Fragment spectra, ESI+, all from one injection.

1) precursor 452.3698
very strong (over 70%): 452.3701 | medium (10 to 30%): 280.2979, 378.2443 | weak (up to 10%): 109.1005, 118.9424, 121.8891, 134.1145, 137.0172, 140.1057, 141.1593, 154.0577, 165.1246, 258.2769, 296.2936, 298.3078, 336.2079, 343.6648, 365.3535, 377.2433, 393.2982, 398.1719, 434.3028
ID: Neutral losses: C3H9N to 393.2982. Low-mass fragments fit 109.1005 C8H13+. Retention time: 24.5 min.

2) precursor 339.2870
very strong (over 70%): 95.0850 [C7H11+], 322.3443, 339.2883 [C21H39O3+ (precursor)] | strong (30 to 70%): 97.1007 [C7H13+], 109.1005 [C8H13+], 121.1004 [C9H13+], 135.1159 [C10H15+], 294.3135 | medium (10 to 30%): 93.0693 [C7H9+], 97.0644 [C6H9O+], 107.0849 [C8H11+], 111.1163 [C8H15+], 123.1160 [C9H15+], 149.1313 [C11H17+ (loss of C10H22O3)], 163.1465 [C12H19+ (loss of C9H20O3)], 185.0092, 247.2394 [C18H31+ (loss of C3H8O3)], 265.2504 [C18H33O+ (loss of C3H6O2)] | weak (up to 10%): 111.0801 [C7H11O+], 125.0948 [C8H13O+], 137.1316 [C10H17+], 139.1105 [C9H15O+], 151.1472 [C11H19+ (loss of C10H20O3)], 165.1621 [C12H21+ (loss of C9H18O3)], 177.1624 [C13H21+ (loss of C8H18O3)], 189.0036, 256.9621, 295.0027
ID: The ion is C21H39O3+. Estimated probability 1.00. Retention time: 25.5 min.

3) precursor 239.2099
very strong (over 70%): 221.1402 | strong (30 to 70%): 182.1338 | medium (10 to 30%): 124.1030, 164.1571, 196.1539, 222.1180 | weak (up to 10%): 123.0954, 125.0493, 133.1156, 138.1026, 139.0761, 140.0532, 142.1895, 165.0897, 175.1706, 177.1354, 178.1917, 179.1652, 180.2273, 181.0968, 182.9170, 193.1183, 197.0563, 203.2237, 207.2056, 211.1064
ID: The ion is C14H27N2O+. A better scan would help confirm this. Some main peaks are unassigned, so the spectrum may be mixed. Retention time: 25.6 min.

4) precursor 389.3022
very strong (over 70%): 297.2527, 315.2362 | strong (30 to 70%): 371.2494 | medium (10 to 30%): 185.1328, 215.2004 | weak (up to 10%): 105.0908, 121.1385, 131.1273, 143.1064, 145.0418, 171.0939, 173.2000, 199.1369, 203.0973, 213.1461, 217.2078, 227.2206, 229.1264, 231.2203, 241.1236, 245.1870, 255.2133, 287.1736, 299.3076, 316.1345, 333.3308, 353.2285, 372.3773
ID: The ion is C25H41O3+. A better scan would help confirm this. Some main peaks are unassigned, so the spectrum may be mixed. Retention time: 24.7 min.

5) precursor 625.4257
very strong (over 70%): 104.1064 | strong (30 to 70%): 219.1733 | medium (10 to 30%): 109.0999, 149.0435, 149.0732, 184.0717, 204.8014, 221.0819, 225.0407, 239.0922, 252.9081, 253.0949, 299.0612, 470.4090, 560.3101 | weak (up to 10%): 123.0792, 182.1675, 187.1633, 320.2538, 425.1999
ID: Low-mass fragments fit 109.0999 C8H13+, 104.1064 C5H14NO+. Retention time: 25.2 min.

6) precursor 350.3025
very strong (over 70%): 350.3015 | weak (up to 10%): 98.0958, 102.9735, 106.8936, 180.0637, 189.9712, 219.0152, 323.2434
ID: Best ion formula, uncertain: C22H40NO2+. Retention time: 25.0 min.

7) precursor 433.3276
very strong (over 70%): 433.3283 [C27H45O4+ (precursor)] | strong (30 to 70%): 341.2813 [C24H37O+ (loss of C3H8O3)] | medium (10 to 30%): 98.9836 | weak (up to 10%): 95.0849 [C7H11+], 109.1004 [C8H13+], 121.1003 [C9H13+], 123.1161 [C9H15+], 133.1000 [C10H13+], 135.1160 [C10H15+], 147.1158 [C11H15+], 149.1315 [C11H17+], 159.1158 [C12H15+], 161.1314 [C12H17+], 175.1466 [C13H19+], 189.1621 [C14H21+], 201.1620 [C15H21+], 203.1777 [C15H23+], 208.9516, 210.9483, 217.1935 [C16H25+], 312.2961, 313.2501 [C22H33O+ (loss of C5H12O3)], 313.2990, 323.2702 [C24H35+ (loss of C3H10O4)], 337.2352 [C20H33O4+ (loss of C7H12)], 351.2499 [C21H35O4+ (loss of C6H10)], 359.2917 [C24H39O2+ (loss of C3H6O2)], 415.3186 [C27H43O3+ (loss of H2O)]
ID: Ion C27H45O4+, likely [M+H]+ of C27H44O4; structure open. Estimated probability 0.77. Retention time: 25.8 min.

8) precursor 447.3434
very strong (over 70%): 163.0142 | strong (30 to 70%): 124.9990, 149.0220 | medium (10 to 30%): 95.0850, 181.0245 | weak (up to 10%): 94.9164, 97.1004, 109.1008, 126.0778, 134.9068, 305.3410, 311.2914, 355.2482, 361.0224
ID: Low-mass fragments fit 109.1008 C8H13+, 95.0850 C7H11+. Retention time: 24.8 min.

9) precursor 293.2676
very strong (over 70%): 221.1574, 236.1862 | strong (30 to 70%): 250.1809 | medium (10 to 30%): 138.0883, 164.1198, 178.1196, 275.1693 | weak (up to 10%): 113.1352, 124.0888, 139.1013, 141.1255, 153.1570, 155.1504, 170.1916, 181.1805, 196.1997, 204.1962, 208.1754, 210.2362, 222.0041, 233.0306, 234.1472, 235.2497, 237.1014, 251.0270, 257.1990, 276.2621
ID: The ion is C17H33N4+. A better scan would help confirm this. Some main peaks are unassigned, so the spectrum may be mixed. Retention time: 25.8 min.

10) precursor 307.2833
very strong (over 70%): 138.1267 [C9H16N+ (loss of C9H19N3)], 178.1577 [C12H20N+ (loss of C6H15N3)], 250.2259 [C15H28N3+ (loss of C3H7N)] | strong (30 to 70%): 153.1375 [C9H17N2+ (loss of C9H18N2)], 307.2838 [C18H35N4+ (precursor)] | medium (10 to 30%): 98.0958 [C6H12N+], 193.1683 [C12H21N2+ (loss of C6H14N2)], 235.2150 [C15H27N2+ (loss of C3H8N2)], 290.2570 [C18H32N3+ (loss of NH3)] | weak (up to 10%): 95.0851, 109.1003, 112.1111, 113.1065, 123.1165, 124.1112, 139.1220, 155.1531 [C9H19N2+ (loss of C9H16N2)], 179.1528 [C11H19N2+ (loss of C7H16N2)], 192.1371, 195.1841 [C12H23N2+ (loss of C6H12N2)], 210.1950 [C12H24N3+ (loss of C6H11N)], 218.1890 [C15H24N+ (loss of C3H11N3)], 247.1787, 248.2110, 250.1753, 289.1924, 289.2502
ID: [M+H]+ of C18H34N4; a weak lead is CCC1CC(=NN=C2CC(C)(C)NC(C)(C)C2)CC(C)(C)N1 or something close to it. Estimated probability 0.51. Retention time: 25.1 min.
Candidates for C18H34N4 [M+H]+, with the chance of each: CC1(C)CC(=NN=C2CC(C)(C)NC(C)(C)C2)CC(C)(C)N1, p=22% | CCC1CC(=NN=C2CC(C)(C)NC(C)(C)C2)CC(C)(C)N1, p=9% | not listed, p=69%

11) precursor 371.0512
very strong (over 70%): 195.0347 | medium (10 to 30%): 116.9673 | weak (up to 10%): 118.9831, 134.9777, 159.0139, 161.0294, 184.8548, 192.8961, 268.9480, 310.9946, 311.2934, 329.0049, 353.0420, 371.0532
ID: Likely metal adduct ion. Estimated probability 0.78. Retention time: 25.1 min.

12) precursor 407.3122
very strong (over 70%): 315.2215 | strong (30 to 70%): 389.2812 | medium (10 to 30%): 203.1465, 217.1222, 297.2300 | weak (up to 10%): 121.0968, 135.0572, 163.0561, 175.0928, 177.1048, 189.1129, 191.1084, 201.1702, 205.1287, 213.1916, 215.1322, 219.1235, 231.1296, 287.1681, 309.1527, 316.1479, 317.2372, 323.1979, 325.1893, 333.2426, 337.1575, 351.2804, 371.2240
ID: The ion is C25H43O4+. A better scan would help confirm this. Some main peaks are unassigned, so the spectrum may be mixed. Retention time: 24.3 min.

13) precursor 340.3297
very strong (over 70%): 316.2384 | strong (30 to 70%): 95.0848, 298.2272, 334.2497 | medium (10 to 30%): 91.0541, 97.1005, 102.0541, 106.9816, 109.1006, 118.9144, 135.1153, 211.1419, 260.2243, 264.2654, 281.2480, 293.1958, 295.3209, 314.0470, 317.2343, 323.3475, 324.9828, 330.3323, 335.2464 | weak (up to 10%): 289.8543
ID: Low-mass fragments fit 135.1153 C10H15+, 109.1006 C8H13+, 102.0541 C4H8NO2+, 97.1005 C7H13+, 95.0848 C7H11+, 91.0541 C7H7+. Retention time: 24.2 min.

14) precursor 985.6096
very strong (over 70%): 863.4980 | strong (30 to 70%): 584.2559 [C21H48NO13P2+], 597.2389, 881.5109 | medium (10 to 30%): 317.9970, 341.3031, 541.2156, 559.2241, 566.2408, 615.2512 | weak (up to 10%): 274.9540, 279.1650, 292.9665, 354.9745, 391.4348, 459.9852, 461.2547, 504.2942, 510.4879, 514.9000, 602.2673 [C21H50NO14P2+], 652.6710, 652.8253, 731.7024, 849.9550, 859.7092, 944.1886, 970.5536
ID: Best ion formula, uncertain: C46H96N2NaO14P2+. Class: Glycerophospholipids. Another ion of the same compound would help confirm this. Estimated probability 0.86. Retention time: 23.9 min.

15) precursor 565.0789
very strong (over 70%): 195.0345 | strong (30 to 70%): 184.0718 [C5H15NO4P+] | medium (10 to 30%): 104.1063 [C5H14NO+], 116.9673 | weak (up to 10%): 109.1009 [C8H13+], 128.1026, 148.0925, 185.0774, 268.9468, 275.1160, 292.1447, 480.3090, 489.4886, 508.9792, 547.3527
ID: [M+H]+ of C16H26N2O16P2; a weak lead is dTDP-D-glucose, Cc1cn(C2CC(O)C(COP(=O)(O)OP(=O)(O)OC3OC(CO)C(O)C(O)C3O)O2)c(=O)[nH]c1=O or something close to it. A better scan would help confirm this. Estimated probability 0.54. Retention time: 25.6 min.
Candidates for C16H26N2O16P2 [M+H]+, with the chance of each: dTDP-D-glucose, Cc1cn(C2CC(O)C(COP(=O)(O)OP(=O)(O)OC3OC(CO)C(O)C(O)C3O)O2)c(=O)[nH]c1=O, p=54% | not listed, p=46%

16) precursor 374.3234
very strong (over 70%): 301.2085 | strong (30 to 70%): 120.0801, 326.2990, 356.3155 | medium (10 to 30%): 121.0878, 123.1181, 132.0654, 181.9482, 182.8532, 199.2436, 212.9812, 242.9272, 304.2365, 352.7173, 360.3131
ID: Best ion formula, uncertain: C21H44NO4+. Retention time: 24.5 min.

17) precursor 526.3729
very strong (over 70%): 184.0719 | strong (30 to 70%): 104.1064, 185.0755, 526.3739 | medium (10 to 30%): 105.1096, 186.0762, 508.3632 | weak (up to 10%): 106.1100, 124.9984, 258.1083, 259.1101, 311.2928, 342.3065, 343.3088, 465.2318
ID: Best ion formula, uncertain: C26H55NO7P+. The selected precursor is its M+2 isotope peak. Estimated probability 0.85. Retention time: 25.6 min.

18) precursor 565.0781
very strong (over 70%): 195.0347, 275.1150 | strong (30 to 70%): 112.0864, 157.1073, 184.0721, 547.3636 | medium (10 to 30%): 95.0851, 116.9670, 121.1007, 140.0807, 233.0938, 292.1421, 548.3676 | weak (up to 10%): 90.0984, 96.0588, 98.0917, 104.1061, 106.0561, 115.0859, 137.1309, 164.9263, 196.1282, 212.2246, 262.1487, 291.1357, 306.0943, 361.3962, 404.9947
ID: Low-mass fragments fit 157.1073 C6H13N4O+, 140.0807 C6H10N3O+, 137.1309 C10H17+, 121.1007 C9H13+, 115.0859 C5H11N2O+, 104.1061 C5H14NO+, 95.0851 C7H11+. Retention time: 24.6 min.

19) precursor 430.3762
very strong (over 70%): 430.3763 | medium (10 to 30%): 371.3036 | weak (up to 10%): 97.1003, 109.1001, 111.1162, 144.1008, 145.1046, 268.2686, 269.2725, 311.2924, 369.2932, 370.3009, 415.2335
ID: Neutral losses: C3H9N to 371.3036. Low-mass fragments fit 144.1008 C7H14NO2+, 109.1001 C8H13+. Retention time: 23.8 min.

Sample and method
Source: Mus musculus
Method: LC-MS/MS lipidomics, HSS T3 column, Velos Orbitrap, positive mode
Strain: C57BL/6J
Material: lung
Title: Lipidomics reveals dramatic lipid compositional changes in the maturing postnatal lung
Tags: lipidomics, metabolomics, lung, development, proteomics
